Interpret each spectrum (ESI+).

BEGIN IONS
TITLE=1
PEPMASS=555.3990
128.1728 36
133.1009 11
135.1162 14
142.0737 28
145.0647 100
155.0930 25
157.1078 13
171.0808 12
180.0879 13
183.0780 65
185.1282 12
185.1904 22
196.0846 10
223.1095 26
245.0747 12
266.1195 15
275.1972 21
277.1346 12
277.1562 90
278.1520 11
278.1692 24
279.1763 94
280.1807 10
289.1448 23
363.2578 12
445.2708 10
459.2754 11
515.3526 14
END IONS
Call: Low-mass fragments fit 155.0930 C6H11N4O+, 133.1009 C10H13+. RT 7.7 min.

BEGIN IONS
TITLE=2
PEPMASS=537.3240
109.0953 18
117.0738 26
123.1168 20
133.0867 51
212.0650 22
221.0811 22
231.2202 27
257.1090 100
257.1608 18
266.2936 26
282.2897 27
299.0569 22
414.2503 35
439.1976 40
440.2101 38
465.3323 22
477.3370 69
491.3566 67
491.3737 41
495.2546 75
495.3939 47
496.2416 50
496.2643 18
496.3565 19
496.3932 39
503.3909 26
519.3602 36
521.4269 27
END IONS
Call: Low-mass fragments fit 133.0867 C6H13O3+, 123.1168 C9H15+. Possible markers: 133.0867 (polyethylene glycol unit). RT 7.8 min.

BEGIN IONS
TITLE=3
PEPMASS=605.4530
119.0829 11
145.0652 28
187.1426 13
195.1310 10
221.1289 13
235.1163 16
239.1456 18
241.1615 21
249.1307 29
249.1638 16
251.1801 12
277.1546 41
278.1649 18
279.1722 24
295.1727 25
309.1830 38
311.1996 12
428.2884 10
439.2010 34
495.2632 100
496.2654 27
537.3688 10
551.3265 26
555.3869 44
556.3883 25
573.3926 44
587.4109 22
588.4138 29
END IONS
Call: Unknown. RT 8.0 min.

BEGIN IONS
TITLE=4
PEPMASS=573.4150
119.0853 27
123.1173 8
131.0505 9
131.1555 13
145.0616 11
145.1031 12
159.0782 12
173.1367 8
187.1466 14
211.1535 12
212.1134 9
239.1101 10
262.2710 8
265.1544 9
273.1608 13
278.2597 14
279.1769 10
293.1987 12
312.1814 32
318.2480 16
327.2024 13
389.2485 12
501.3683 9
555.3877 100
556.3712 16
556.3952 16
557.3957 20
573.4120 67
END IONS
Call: Low-mass fragments fit 123.1173 C9H15+, 119.0853 C9H11+. RT 8.0 min.

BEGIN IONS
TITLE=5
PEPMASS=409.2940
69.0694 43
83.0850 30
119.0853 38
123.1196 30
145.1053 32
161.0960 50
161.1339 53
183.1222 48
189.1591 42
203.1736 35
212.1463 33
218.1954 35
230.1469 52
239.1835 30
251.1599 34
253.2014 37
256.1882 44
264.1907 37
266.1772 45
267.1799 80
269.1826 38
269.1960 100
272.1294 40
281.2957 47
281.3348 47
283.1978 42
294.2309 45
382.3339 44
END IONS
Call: Low-mass fragments fit 119.0853 C9H11+, 83.0850 C6H11+, 69.0694 C5H9+. RT 8.0 min.

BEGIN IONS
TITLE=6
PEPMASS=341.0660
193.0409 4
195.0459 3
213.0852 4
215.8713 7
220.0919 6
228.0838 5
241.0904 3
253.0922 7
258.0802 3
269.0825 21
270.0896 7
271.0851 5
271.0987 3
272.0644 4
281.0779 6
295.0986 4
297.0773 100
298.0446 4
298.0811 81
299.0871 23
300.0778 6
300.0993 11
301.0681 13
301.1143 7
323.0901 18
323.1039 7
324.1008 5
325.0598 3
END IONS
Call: Best ion formula, uncertain: C18H13O7+. RT 8.0 min.

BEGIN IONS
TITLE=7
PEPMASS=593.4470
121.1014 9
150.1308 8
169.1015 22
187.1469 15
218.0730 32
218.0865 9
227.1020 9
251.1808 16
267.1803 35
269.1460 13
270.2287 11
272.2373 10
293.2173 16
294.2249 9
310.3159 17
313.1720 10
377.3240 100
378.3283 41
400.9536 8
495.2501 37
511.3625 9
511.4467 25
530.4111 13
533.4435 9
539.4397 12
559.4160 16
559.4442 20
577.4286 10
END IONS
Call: Low-mass fragments fit 169.1015 C13H13+, 121.1014 C9H13+. RT 8.1 min.

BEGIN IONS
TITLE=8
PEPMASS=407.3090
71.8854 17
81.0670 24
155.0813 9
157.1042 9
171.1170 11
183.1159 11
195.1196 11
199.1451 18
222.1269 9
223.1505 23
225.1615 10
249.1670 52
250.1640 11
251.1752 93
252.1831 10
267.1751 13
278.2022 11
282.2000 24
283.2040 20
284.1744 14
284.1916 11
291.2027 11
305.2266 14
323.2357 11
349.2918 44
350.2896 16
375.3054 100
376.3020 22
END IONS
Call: Low-mass fragments fit 171.1170 C13H15+. RT 8.1 min.

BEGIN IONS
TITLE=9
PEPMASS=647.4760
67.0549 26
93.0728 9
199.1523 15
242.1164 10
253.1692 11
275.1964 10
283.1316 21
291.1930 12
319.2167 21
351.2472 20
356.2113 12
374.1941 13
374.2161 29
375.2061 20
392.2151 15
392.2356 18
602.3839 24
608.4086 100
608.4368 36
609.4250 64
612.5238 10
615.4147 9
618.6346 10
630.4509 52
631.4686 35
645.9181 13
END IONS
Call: Losses from the precursor: NH3 to 630.4509. Low-mass fragments fit 67.0549 C5H7+. RT 8.3 min.

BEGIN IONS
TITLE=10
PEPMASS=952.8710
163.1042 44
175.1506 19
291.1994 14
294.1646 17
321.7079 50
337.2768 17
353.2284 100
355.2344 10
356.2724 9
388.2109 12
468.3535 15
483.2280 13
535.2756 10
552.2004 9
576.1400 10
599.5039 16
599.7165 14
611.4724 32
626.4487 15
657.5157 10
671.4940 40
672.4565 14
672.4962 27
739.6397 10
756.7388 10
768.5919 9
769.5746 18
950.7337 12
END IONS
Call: Best ion formula, uncertain: C62H114NO5+. RT 8.3 min.

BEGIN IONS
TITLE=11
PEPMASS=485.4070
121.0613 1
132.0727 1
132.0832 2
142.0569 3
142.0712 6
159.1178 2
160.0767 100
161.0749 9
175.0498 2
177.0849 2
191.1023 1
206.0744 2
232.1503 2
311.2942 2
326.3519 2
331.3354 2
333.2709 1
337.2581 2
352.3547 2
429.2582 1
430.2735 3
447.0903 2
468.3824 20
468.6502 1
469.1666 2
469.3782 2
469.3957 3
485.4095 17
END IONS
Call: Formula candidates: C26H53N4O4+ 0.93. The first would be C26H52N4O4 as [M+H]+. Assuming C26H53N4O4+: assigned ions: 468.3824 C26H50N3O4+, 160.0767 C10H10NO+. RT 8.3 min.

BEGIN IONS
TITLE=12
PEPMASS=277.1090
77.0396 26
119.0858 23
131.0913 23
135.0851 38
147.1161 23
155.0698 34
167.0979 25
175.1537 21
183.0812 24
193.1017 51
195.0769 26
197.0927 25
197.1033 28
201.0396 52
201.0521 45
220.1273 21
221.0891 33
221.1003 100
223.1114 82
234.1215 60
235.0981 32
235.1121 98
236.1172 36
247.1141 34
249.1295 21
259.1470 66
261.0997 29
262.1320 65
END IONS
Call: Losses from the precursor: C2H2O to 235.0981. Low-mass fragments fit 119.0858 C9H11+. RT 8.4 min.

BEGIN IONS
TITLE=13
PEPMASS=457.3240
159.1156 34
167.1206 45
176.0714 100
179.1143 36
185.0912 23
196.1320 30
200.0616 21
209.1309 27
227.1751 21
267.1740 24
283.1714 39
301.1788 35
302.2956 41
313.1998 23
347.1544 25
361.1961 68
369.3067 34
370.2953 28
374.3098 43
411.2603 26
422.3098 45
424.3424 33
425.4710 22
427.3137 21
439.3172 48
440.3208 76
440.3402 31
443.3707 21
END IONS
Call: Losses from the precursor: CH2O to 427.3137. RT 8.4 min.

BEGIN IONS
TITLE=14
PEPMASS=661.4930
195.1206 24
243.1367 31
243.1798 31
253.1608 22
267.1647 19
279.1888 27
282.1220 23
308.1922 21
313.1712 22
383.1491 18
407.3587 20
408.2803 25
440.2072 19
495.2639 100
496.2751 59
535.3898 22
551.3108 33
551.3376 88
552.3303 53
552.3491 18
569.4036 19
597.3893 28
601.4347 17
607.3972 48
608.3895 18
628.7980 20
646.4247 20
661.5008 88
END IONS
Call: No confident match or formula. RT 8.4 min.

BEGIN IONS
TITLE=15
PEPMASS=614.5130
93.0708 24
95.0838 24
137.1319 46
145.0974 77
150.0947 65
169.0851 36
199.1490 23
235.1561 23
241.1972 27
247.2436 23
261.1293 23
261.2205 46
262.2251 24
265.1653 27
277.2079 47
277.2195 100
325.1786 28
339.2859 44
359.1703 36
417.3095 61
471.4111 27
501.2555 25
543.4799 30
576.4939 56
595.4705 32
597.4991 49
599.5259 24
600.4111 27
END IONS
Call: Low-mass fragments fit 145.0974 C6H13N2O2+, 93.0708 C7H9+. RT 8.4 min.

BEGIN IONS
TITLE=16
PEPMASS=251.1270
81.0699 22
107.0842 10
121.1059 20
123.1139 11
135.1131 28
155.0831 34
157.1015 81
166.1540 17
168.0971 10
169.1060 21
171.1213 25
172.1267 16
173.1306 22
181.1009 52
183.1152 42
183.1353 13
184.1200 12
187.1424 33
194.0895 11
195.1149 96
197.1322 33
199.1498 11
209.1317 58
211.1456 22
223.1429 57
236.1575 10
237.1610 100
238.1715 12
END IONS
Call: Low-mass fragments fit 157.1015 C12H13+, 135.1131 C5H15N2O2+, 81.0699 C6H9+. RT 8.5 min.

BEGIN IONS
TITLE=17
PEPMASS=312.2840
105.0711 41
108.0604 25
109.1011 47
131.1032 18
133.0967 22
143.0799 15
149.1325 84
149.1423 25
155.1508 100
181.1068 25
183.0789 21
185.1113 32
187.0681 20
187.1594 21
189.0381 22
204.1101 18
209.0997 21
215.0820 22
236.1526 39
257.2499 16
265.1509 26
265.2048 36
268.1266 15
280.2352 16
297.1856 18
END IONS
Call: Low-mass fragments fit 109.1011 C8H13+. RT 8.5 min.

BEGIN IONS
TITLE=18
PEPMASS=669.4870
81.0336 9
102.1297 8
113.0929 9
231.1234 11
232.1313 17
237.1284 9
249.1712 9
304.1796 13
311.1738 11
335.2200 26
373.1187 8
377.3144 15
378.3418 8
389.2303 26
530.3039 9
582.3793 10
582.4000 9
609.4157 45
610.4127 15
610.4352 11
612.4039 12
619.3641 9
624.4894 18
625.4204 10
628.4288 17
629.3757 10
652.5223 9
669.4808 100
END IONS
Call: Losses from the precursor: C3H9N to 610.4127. Low-mass fragments fit 81.0336 C5H5O+. RT 8.5 min.

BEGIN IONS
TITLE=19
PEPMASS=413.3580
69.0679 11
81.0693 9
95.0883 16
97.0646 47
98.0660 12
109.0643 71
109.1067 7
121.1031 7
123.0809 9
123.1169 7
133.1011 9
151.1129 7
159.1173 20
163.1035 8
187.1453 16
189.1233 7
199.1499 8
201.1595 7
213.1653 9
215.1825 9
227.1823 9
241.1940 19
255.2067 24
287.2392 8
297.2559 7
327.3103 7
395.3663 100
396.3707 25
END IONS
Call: Low-mass fragments fit 159.1173 C12H15+, 133.1011 C10H13+, 123.1169 C9H15+, 123.0809 C8H11O+, 81.0693 C6H9+. RT 8.6 min.

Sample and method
Organism: Lecanicillium psalliotae
Mass spectrometer: Xevo TQ MS
Study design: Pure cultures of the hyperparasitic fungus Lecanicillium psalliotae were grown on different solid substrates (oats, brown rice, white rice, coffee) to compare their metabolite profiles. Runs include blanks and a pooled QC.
Medium: coffee
Strain: H35
Project: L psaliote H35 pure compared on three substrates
Tags: Hyperparasite fungi
